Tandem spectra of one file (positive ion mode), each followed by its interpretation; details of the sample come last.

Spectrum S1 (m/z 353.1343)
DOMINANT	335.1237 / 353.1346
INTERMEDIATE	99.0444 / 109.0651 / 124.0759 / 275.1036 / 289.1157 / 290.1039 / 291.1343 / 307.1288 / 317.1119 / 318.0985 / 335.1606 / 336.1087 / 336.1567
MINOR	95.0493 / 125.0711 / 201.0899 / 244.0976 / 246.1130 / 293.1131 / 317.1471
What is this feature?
Best ion formula, uncertain: C16H21N2O7+. (p = 0.60). Observed at 2.1 min.
Assigned peaks: 95.0493 C6H7O+ | 99.0444 C5H7O2+ | 109.0651 C7H9O+ | 124.0759 C7H10NO+ | 125.0711 C6H9N2O+ | 244.0976 C14H14NO3+ | 246.1130 C14H16NO3+ | 275.1036 C14H15N2O4+ | 289.1157 C12H19NO7+• | 291.1343 C15H19N2O4+ | 293.1131 C14H17N2O5+ | 307.1288 C15H19N2O5+ | 318.0985 C16H16NO6+ | 335.1237 C16H19N2O6+ | 336.1087 C16H18NO7+ | 353.1346 C16H21N2O7+ (precursor)

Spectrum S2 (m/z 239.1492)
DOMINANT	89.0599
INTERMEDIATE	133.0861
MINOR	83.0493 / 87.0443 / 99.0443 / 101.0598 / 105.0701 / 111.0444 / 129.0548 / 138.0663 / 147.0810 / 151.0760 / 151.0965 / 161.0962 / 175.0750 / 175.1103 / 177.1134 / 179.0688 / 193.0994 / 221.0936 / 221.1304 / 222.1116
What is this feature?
[M+H]+ of C10H22O6, probably pentaethylene glycol, OCCOCCOCCOCCOCCO. Class: Organooxygen compounds. (p = 0.80). Observed at 2.1 min.
Assigned peaks: 89.0599 C4H9O2+ | 99.0443 C5H7O2+ | 133.0861 C6H13O3+
Structure candidates for C10H22O6 [M+H]+, most likely first: pentaethylene glycol, OCCOCCOCCOCCOCCO: 0.80 | none of these: 0.20

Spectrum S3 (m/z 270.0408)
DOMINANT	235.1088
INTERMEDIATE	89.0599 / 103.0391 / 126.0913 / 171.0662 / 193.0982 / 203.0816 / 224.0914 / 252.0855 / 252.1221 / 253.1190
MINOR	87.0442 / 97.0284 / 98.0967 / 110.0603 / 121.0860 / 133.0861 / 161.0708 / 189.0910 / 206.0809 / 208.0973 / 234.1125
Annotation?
Fragments with one fitting formula: 103.0391 C4H7O3+, 89.0599 C4H9O2+, 87.0442 C4H7O2+. Observed at 2.1 min.

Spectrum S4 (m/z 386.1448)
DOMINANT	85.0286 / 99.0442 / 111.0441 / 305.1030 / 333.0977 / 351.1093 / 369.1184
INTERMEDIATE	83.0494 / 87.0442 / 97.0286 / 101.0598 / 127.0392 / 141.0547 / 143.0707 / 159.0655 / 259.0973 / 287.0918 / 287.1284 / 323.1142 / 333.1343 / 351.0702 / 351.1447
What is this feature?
The ion is C17H24NO9+. (p = 1.00). Observed at 2.2 min.
Assigned peaks: 83.0494 C5H7O+ | 85.0286 C4H5O2+ | 87.0442 C4H7O2+ | 97.0286 C5H5O2+ | 99.0442 C5H7O2+ | 101.0598 C5H9O2+ | 111.0441 C6H7O2+ | 127.0392 C6H7O3+ | 141.0547 C7H9O3+ | 143.0707 C7H11O3+ | 159.0655 C7H11O4+ | 259.0973 C15H15O4+ | 287.0918 C16H15O5+ | 305.1030 C16H17O6+ | 333.0977 C17H17O7+ | 369.1184 C17H21O9+

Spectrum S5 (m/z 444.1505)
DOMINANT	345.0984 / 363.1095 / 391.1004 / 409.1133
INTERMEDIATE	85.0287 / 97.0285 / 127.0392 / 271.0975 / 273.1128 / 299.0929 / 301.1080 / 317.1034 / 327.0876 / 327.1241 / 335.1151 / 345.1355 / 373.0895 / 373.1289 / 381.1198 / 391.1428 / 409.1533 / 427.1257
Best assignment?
C19H26NO11+; most likely C19H22O11 as [M+NH4]+. No structure assigned. Observed at 2.2 min.

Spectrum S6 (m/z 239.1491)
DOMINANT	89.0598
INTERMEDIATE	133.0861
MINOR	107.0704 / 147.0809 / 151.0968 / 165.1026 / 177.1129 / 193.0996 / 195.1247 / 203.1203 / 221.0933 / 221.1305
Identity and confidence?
[M+H]+ of C10H22O6, probably pentaethylene glycol, OCCOCCOCCOCCOCCO. Class: Organooxygen compounds. (p = 0.81). Observed at 2.2 min.
Assigned peaks: 89.0598 C4H9O2+ | 133.0861 C6H13O3+ | 177.1129 C8H17O4+
Structure candidates for C10H22O6 [M+H]+, most likely first: pentaethylene glycol, OCCOCCOCCOCCOCCO: 0.81 | none of these: 0.19

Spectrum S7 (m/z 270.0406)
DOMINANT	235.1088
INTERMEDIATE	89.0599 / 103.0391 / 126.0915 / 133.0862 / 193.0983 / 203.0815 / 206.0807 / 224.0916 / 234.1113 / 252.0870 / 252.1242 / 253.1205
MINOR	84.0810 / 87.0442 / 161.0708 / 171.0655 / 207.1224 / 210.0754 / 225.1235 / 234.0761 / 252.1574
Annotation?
Fragments with one fitting formula: 103.0391 C4H7O3+, 89.0599 C4H9O2+, 87.0442 C4H7O2+. Possible markers: 89.0599 (polyethylene glycol unit). Observed at 2.2 min.

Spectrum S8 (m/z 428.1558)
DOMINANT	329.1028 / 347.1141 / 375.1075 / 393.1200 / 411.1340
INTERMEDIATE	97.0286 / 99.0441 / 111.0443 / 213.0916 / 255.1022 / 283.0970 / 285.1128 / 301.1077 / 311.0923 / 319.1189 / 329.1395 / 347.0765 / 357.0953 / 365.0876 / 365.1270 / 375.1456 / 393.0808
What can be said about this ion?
C19H26NO10+; most likely C19H22O10 as [M+NH4]+. No structure assigned. (p = 0.85). Observed at 2.3 min.
Assigned peaks: 97.0286 C5H5O2+ | 99.0441 C5H7O2+ | 111.0443 C6H7O2+ | 213.0916 C14H13O2+ | 255.1022 C16H15O3+ | 283.0970 C17H15O4+ | 285.1128 C17H17O4+ | 301.1077 C17H17O5+ | 311.0923 C18H15O5+ | 319.1189 C17H19O6+ | 329.1028 C18H17O6+ | 347.0765 C17H15O8+ | 347.1141 C18H19O7+ | 365.0876 C17H17O9+ | 375.1075 C19H19O8+

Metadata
Source given for the study: environmental samples
Acquired on: Q Exactive
Study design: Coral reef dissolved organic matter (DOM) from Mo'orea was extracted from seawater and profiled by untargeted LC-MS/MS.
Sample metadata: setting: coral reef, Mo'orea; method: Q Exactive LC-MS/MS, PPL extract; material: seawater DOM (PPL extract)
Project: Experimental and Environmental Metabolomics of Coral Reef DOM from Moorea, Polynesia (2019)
